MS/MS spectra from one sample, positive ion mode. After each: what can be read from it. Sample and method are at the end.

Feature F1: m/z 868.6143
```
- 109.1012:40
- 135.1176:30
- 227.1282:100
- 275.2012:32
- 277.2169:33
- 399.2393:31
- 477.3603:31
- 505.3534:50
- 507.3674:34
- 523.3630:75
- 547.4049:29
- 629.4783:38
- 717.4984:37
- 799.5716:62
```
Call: Small ions: 109.1012 C8H13+. Elutes at 139 s. Collision energy 35.

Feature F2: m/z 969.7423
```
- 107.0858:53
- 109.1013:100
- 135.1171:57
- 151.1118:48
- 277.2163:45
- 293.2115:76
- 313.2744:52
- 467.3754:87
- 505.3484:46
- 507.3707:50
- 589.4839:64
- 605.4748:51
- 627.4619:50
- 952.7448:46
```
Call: Small ions: 151.1118 C10H15O+, 109.1013 C8H13+, 107.0858 C8H11+. Elutes at 324 s. Collision energy 35.

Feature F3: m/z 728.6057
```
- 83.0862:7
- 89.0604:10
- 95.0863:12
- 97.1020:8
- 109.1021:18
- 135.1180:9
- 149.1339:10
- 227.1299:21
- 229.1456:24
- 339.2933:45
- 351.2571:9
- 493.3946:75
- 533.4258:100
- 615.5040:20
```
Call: Tentative composition C42H82NO8+. This spectrum alone may not be enough to confirm it. Elutes at 278 s. Collision energy 35.

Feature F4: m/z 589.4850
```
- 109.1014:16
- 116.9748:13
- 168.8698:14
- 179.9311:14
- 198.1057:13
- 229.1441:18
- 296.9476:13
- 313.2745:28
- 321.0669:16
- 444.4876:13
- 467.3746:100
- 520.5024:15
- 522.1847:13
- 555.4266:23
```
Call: Small ions: 109.1014 C8H13+. Candidate ion formulas, none certain: C37H65O5+ (score 0.22, explains 33%). Elutes at 210 s. Collision energy 35.

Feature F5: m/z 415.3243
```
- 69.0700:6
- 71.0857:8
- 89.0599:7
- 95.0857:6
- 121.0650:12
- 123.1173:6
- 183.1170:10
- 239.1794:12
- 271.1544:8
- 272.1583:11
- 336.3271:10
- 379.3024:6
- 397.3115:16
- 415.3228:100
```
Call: Neutral losses: 2 H2O to 379.3024. Small ions: 123.1173 C9H15+, 121.0650 C8H9O+, 95.0857 C7H11+, 89.0599 C4H9O2+, 71.0857 C5H11+, 69.0700 C5H9+. Elutes at 143 s. Collision energy 35.

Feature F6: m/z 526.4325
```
- 71.0856:10 [C5H11+]
- 85.1013:16 [C6H13+]
- 87.0444:10 [C4H7O2+]
- 89.0600:68
- 95.0859:13 [C7H11+]
- 97.1015:8 [C7H13+]
- 109.1016:23 [C8H13+]
- 133.0865:38
- 155.1074:9 [C9H15O2+]
- 177.1128:12
- 229.1443:61 [C12H21O4+]
- 339.2913:59
- 493.3914:100
- 511.4116:13
```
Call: Tentative composition C27H60NO8+. This spectrum alone may not be enough to confirm it. Elutes at 218 s. Collision energy 35.
Structure candidates for C27H56O8 [M+NH4]+, most likely first: CCCCCCCCCCCCCOCCOCCOCCOCCOCCOCCOCCO (13%); CC(C)CCCCCCCCCCOCCOCCOCCOCCOCCOCCOCCO (10%); other (77%)

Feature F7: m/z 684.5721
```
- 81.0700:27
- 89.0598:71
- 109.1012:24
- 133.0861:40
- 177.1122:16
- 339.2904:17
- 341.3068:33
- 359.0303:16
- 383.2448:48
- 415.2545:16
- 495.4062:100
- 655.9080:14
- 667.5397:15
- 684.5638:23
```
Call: Small ions: 133.0861 C6H13O3+, 109.1012 C8H13+, 89.0598 C4H9O2+, 81.0700 C6H9+. The spectrum may be mixed. Elutes at 302 s. Collision energy 35.

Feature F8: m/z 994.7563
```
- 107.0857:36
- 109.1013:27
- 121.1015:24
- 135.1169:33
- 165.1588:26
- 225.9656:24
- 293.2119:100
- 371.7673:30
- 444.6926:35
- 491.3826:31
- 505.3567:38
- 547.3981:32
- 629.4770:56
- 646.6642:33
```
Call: Small ions: 109.1013 C8H13+, 107.0857 C8H11+. Elutes at 176 s. Collision energy 35.

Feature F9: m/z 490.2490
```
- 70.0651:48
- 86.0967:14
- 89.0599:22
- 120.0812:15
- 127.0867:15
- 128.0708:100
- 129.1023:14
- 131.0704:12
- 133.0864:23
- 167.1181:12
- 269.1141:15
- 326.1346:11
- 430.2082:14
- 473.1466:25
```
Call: Small ions: 167.1181 C9H15N2O+, 133.0864 C6H13O3+, 131.0704 C6H11O3+, 129.1023 C6H13N2O+, 128.0708 C6H10NO2+, 127.0867 C6H11N2O+, 120.0812 C8H10N+, 89.0599 C4H9O2+, 86.0967 C5H12N+, 70.0651 C4H8N+. Elutes at 105 s. Collision energy 35.

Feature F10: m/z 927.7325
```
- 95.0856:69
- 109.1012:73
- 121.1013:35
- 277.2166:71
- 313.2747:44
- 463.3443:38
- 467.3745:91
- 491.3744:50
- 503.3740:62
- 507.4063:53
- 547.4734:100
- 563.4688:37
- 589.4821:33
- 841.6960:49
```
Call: Small ions: 109.1012 C8H13+, 95.0856 C7H11+. Elutes at 344 s. Collision energy 35.

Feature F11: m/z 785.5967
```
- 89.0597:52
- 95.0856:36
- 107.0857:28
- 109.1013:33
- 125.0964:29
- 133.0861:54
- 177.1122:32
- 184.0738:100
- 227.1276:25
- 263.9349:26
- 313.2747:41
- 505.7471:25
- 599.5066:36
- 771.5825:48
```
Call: Small ions: 133.0861 C6H13O3+, 125.0964 C8H13O+, 109.1013 C8H13+, 107.0857 C8H11+, 95.0856 C7H11+, 89.0597 C4H9O2+. The spectrum may be mixed. Elutes at 288 s. Collision energy 35.

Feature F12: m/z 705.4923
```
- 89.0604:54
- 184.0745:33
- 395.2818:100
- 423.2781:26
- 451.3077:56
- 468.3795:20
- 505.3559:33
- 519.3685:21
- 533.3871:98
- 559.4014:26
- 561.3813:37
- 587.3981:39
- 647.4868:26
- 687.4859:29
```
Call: Small ions: 89.0604 C4H9O2+. The spectrum may be mixed. Elutes at 230 s. Collision energy 35.

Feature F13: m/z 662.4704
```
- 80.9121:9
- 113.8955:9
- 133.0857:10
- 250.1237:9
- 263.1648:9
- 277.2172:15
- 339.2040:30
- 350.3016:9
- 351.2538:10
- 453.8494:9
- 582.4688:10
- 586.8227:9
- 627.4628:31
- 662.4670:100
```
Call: Tentative composition C42H65NO3P+. Another ion of the same compound would help confirm this. Elutes at 178 s. Collision energy 35.

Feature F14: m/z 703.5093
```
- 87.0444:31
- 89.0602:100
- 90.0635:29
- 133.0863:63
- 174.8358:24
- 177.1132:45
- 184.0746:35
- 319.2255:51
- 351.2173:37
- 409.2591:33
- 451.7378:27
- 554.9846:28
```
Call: Small ions: 133.0863 C6H13O3+, 89.0602 C4H9O2+, 87.0444 C4H7O2+. The spectrum may be mixed. Elutes at 138 s. Collision energy 35.

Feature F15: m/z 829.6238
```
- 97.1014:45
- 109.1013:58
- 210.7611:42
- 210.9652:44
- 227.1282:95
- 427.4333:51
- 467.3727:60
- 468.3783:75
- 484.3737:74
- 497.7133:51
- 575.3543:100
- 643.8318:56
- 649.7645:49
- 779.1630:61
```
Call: Small ions: 109.1013 C8H13+, 97.1014 C7H13+. Elutes at 249 s. Collision energy 35.

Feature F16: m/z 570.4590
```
- 85.1013:13 [C6H13+]
- 87.0441:18 [C4H7O2+]
- 89.0598:86 [C4H9O2+]
- 97.1012:13 [C7H13+]
- 107.0857:13 [C8H11+]
- 125.0966:12 [C8H13O+]
- 133.0861:55 [C6H13O3+]
- 170.1179:66 [C9H16NO2+]
- 177.1124:16 [C8H17O4+]
- 244.1547:22 [C12H22NO4+]
- 339.2906:24
- 371.2302:10
- 508.4013:100
- 554.4382:19
```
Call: Tentative composition C29H64NO9+. This spectrum alone may not be enough to confirm it. Elutes at 175 s. Collision energy 35.

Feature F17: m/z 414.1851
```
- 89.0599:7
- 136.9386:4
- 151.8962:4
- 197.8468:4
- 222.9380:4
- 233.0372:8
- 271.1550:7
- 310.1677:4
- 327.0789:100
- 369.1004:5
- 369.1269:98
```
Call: Neutral losses: C2H7N to 369.1269. Candidate ion formulas, none certain: C22H28N3O3S+ (score 0.67, explains 68%). If right, neutral C22H27N3O3S, [M+H]+. If C22H28N3O3S+: assigned ions: 369.1269 C20H21N2O3S+, 327.0789 C17H15N2O3S+, 233.0372 C11H9N2O2S+. Elutes at 135 s. Collision energy 35.

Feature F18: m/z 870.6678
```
- 93.0698:24 [C7H9+]
- 95.0856:37 [C7H11+]
- 107.0856:24 [C8H11+]
- 109.1013:39 [C8H13+]
- 125.0963:52 [C8H13O+]
- 151.1119:31 [C10H15O+]
- 189.1123:27 [C9H17O4+]
- 227.1282:100 [C12H19O4+]
- 277.2162:31 [C18H29O2+]
- 293.2123:29 [C18H29O3+]
- 313.2753:42 [C19H37O3+]
- 467.3748:33 [C28H51O5+]
- 493.3907:52 [C30H53O5+]
- 509.3865:50
```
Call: Tentative composition C49H92NO11+. The spectrum may be mixed. Elutes at 225 s. Collision energy 35.

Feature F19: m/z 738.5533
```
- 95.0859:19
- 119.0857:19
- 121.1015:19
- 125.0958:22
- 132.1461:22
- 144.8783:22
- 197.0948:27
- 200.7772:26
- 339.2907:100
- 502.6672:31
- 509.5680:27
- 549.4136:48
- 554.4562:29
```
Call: Small ions: 119.0857 C9H11+, 95.0859 C7H11+. Elutes at 205 s. Collision energy 35.

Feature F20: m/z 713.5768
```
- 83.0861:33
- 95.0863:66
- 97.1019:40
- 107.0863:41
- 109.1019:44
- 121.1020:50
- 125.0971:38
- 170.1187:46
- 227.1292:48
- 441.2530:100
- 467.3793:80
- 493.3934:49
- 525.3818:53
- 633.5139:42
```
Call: Small ions: 109.1019 C8H13+, 107.0863 C8H11+, 97.1019 C7H13+, 83.0861 C6H11+. Elutes at 181 s. Collision energy 35.

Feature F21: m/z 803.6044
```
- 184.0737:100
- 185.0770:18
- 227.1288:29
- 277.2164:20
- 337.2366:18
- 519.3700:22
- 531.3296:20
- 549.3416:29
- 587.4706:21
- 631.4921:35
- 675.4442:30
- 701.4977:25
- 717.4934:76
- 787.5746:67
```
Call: Tentatively the lipid PC 36:2;O (C44H84NO9P, [M+H]+). The selected precursor is its M+1 isotope peak. The spectrum may be mixed. Elutes at 288 s. Collision energy 35.

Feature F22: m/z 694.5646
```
- 81.0699:6 [C6H9+]
- 93.0700:5 [C7H9+]
- 95.0855:5 [C7H11+]
- 109.1013:4 [C8H13+]
- 161.1328:4 [C12H17+]
- 179.1435:6 [C12H19O+]
- 261.2218:6 [C18H29O+]
- 277.2168:18 [C18H29O2+]
- 335.2591:6 [C21H35O3+]
- 337.2751:14 [C21H37O3+]
- 351.2545:21 [C21H35O4+]
- 353.2698:10 [C21H37O4+]
- 613.4843:100 [C39H65O5+ loss of C2H11NO2]
- 631.4910:6 [C39H67O6+ loss of C2H9NO]
```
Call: Tentative composition C41H76NO7+. Elutes at 179 s. Collision energy 35.

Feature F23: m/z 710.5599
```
- 81.0706:31 [C6H9+]
- 91.0548:23 [C7H7+]
- 109.1019:26 [C8H13+]
- 135.1178:23
- 179.1443:22
- 227.1295:27
- 277.2191:64
- 293.2141:28 [C21H27N+•]
- 337.2773:27 [C24H35N+•]
- 351.2568:48 [C24H33NO+•]
- 547.4053:23
- 613.4893:100
- 629.4843:39
- 632.5314:62
```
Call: Tentative composition C41H76NO8+. This scan alone may not settle the call. Elutes at 179 s. Collision energy 35.

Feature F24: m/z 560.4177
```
- 81.0700:26 [C6H9+]
- 83.0856:25 [C6H11+]
- 89.0598:55
- 97.1013:39 [C7H13+]
- 125.0964:41 [C8H13O+]
- 133.0861:41
- 189.1129:31 [C9H17O4+]
- 227.1282:100 [C12H19O4+]
- 245.1389:51 [C12H21O5+]
- 305.2473:22 [C20H33O2+]
- 337.2743:43 [C21H37O3+]
- 403.2317:35 [C20H35O8+]
- 525.3811:28 [C30H53O7+ loss of H2O + NH3]
- 543.3914:34 [C30H55O8+ loss of NH3]
```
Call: Tentative composition C30H58NO8+. This spectrum alone may not be enough to confirm it. Elutes at 142 s. Collision energy 35.

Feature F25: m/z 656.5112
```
- 81.0700:52 [C6H9+]
- 83.0856:39 [C6H11+]
- 89.0598:100
- 95.0856:50 [C7H11+]
- 109.1015:36 [C8H13+]
- 121.1015:37
- 133.0860:72
- 311.2592:67 [C19H35O3+]
- 313.2746:67 [C19H37O3+]
- 385.2250:50
- 451.3414:36 [C27H47O5+]
- 465.3591:45 [C28H49O5+]
- 603.4628:71 [C37H63O6+ loss of 2 H2O + NH3]
- 656.5060:36 [C37H70NO8+ (precursor)]
```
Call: Tentatively Bullatalicin, CCCCCCCCCCC(O)C1CCC(C(O)CCC(O)C2CCC(CCCCCCCC(O)CC3=CC(C)OC3=O)O2)O1 or a related isomer (C37H66O8, [M+NH4]+). Class: Fatty Acyls. Elutes at 178 s. Collision energy 35.
Structure candidates for C37H66O8 [M+NH4]+, most likely first: Bullatalicin, CCCCCCCCCCC(O)C1CCC(C(O)CCC(O)C2CCC(CCCCCCCC(O)CC3=CC(C)OC3=O)O2)O1 (10%); CCCCCCCCCCC(O)C(O)CCC(O)C1CCC(C2CCC(CCCCCCCC(O)CC3=CC(C)OC3=O)O2)O1 (4%); CCCCCCCCCCCCC(O)C1CCC(C(O)CCCC2CCC(C(O)CCCCC(O)CC3=CC(C)OC3=O)O2)O1 (3%); other (83%)

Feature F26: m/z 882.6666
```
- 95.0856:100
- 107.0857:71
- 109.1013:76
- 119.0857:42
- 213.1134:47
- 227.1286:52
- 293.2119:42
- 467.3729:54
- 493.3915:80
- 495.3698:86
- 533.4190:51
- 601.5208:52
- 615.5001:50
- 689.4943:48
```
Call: Small ions: 119.0857 C9H11+, 109.1013 C8H13+, 107.0857 C8H11+, 95.0856 C7H11+. Elutes at 284 s. Collision energy 35.

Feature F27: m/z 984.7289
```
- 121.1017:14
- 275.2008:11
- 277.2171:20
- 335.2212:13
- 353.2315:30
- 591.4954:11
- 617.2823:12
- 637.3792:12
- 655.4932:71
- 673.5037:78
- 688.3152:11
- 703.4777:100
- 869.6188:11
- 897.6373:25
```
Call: Unknown. Elutes at 314 s. Collision energy 35.

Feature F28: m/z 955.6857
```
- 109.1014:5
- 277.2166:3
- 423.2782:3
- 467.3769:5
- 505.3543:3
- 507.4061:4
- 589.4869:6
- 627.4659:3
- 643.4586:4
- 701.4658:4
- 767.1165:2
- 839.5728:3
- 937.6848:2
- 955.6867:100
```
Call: Small ions: 109.1014 C8H13+. Elutes at 231 s. Collision energy 35.

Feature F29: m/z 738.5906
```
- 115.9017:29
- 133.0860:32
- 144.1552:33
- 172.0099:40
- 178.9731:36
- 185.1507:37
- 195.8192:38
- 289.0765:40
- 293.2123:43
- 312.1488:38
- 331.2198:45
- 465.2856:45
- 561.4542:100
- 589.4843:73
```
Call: Small ions: 133.0860 C6H13O3+. Elutes at 279 s. Collision energy 35.

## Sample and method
Sample origin: Homo sapiens
Instrument: Obitrap ID-X Tribrid
Time: 2-10 days (fresh, pre-placement)
Decomposition stage: Fresh
Method: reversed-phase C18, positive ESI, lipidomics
Clinical group: deceased body donor
Material: tibial bone
Study: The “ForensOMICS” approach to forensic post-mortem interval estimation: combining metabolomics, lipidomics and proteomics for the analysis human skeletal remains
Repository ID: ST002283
